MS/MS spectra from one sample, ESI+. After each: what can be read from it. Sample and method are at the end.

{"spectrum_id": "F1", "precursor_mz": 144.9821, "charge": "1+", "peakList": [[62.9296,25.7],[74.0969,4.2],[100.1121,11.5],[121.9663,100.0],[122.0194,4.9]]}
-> Likely inorganic or metal-containing ion. (p = 0.80). Observed at 317 s.

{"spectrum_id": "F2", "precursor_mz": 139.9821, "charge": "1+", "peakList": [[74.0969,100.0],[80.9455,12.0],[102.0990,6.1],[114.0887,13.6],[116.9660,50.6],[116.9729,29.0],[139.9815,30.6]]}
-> Likely inorganic or metal-containing ion. (p = 0.80). Observed at 183 s.

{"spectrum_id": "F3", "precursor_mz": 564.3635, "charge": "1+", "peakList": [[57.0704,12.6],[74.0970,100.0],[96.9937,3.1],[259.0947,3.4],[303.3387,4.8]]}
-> Formula candidates: C30H50N3O7+, score 0.16. By mass alone: 74.0970 C4H12N+, 57.0704 C4H9+. Observed at 372 s.

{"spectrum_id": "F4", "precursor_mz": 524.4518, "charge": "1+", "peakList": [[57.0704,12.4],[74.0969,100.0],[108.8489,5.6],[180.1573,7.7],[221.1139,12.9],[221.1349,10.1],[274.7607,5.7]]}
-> By mass alone: 74.0969 C4H12N+, 57.0704 C4H9+. Observed at 343 s.

{"spectrum_id": "F5", "precursor_mz": 268.0965, "charge": "1+", "peakList": [[53.9939,1.3],[129.0342,1.3,"C9H5O+"],[184.1127,7.6,"C13H14N+ (loss of C3O3)"],[197.2047,1.2],[212.1067,21.4,"C14H14NO+ (loss of C2O2)"],[268.0963,100.0,"C16H14NO3+ (precursor)"]]}
-> Ion formula C16H14NO3+; adduct and structure open. Class: Coumarins and derivatives. (p = 1.00). Observed at 277 s.
Chance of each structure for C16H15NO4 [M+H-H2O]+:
- Coumarin 343, O=C(O)c1cc2cc3c4c(c2oc1=O)CCCN4CCC3 (0.30)
- not listed (0.70)

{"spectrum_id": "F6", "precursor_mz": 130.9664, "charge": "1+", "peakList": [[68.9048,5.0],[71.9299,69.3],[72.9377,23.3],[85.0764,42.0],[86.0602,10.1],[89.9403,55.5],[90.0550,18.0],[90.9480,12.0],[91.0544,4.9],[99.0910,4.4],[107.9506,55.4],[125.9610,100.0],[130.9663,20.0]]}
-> Likely inorganic or metal-containing ion. (p = 0.80). Observed at 595 s.

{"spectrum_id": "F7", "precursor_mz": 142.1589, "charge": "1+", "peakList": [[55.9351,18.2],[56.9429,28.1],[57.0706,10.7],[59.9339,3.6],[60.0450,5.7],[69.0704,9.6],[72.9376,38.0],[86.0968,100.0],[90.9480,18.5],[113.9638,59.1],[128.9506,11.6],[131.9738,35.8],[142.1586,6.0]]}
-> Ion formula C9H20N+; adduct and structure open. Much of the strong signal is not assigned to this ion. Observed at 26 s.

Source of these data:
MS platform: Q Exactive HF
Run details: run type: blank
Title: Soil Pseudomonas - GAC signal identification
